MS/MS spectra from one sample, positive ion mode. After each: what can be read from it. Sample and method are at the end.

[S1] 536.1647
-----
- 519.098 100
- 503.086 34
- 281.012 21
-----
Reads as siloxane background ion. A better scan would help confirm this. Elutes at 23 s.

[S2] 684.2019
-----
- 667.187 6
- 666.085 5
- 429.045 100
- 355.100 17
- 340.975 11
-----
Reads as siloxane background ion. A better scan would help confirm this. Elutes at 27 s.

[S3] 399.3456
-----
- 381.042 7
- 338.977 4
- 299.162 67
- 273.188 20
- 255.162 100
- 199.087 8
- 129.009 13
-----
Composition C24H47O4+; not identified further. A better scan would help confirm this. Much of the strong signal is not assigned to this ion. Elutes at 30 s.

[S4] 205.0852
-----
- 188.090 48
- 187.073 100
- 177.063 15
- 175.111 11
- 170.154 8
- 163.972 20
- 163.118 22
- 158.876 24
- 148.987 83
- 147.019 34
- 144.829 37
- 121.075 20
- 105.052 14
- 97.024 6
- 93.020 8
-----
Ion formula probably C12H13O3+. A better scan would help confirm this. Much of the strong signal is not assigned to this ion. Elutes at 36 s.

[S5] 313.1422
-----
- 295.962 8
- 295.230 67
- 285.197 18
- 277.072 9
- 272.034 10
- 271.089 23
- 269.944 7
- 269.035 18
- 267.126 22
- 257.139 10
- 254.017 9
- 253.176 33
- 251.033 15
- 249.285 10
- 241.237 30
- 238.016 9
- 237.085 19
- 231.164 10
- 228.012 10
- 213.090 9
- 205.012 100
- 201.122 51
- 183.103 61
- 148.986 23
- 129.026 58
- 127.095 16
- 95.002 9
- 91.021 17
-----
Ion formula probably C19H21O4+. A better scan would help confirm this. Much of the strong signal is not assigned to this ion. Elutes at 40 s.

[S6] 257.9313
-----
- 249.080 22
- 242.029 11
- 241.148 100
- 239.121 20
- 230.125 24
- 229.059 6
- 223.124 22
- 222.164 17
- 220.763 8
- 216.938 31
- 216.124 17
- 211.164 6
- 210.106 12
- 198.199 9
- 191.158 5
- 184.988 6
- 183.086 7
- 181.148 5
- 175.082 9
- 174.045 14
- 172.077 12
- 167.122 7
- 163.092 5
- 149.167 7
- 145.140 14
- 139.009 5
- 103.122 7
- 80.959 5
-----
Reads as inorganic or metal-containing ion. A better scan would help confirm this. Elutes at 51 s.

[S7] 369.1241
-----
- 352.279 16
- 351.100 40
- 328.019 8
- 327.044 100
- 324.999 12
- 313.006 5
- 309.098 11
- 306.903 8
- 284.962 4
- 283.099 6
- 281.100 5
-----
Ion formula probably C21H22O4P+. A better scan would help confirm this. Much of the strong signal is not assigned to this ion. Elutes at 53 s.

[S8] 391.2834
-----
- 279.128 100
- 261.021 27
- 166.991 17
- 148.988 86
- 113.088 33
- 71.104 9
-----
Ion formula probably C24H39O4+. A better scan would help confirm this. Much of the strong signal is not assigned to this ion. Elutes at 74 s.

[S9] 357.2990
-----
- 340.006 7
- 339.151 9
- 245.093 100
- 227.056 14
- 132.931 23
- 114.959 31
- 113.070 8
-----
Composition C21H41O4+; not identified further. A better scan would help confirm this. Much of the strong signal is not assigned to this ion. Elutes at 75 s.

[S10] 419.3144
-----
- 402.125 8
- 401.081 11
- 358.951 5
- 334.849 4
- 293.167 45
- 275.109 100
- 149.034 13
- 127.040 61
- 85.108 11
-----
Ion formula probably C26H43O4+. A better scan would help confirm this. Much of the strong signal is not assigned to this ion. Elutes at 77 s.

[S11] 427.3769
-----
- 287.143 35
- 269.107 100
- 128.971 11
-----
Composition C26H51O4+; not identified further. A better scan would help confirm this. Much of the strong signal is not assigned to this ion. Elutes at 80 s.

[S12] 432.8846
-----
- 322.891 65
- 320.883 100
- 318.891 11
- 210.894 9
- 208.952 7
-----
Reads as inorganic or metal-containing ion. Elutes at 84 s.

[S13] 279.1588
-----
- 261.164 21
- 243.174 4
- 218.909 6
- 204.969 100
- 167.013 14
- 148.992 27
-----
Composition C16H23O4+; not identified further. A better scan would help confirm this. Much of the strong signal is not assigned to this ion. Elutes at 86 s.

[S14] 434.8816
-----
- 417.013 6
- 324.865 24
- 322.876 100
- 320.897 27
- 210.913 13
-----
Reads as inorganic or metal-containing ion. A better scan would help confirm this. Elutes at 95 s.

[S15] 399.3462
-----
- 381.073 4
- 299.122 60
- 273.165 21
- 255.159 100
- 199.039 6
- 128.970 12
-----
Composition C24H47O4+; not identified further. A better scan would help confirm this. Much of the strong signal is not assigned to this ion. Elutes at 97 s.

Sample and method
Species: Homo sapiens
Instrument: LTQ Orbitrap Velos
Sample metadata: material: cultured lung cells, lipid extract; treatment: pandemic H1N1 influenza virus (Cal04); extract: MPLEx chloroform/methanol, organic phase (lipids); time: 0 h; method: lipidomics LC-MS/MS, positive mode, C18 column, LTQ Orbitrap Velos; strain: Calu-3
Data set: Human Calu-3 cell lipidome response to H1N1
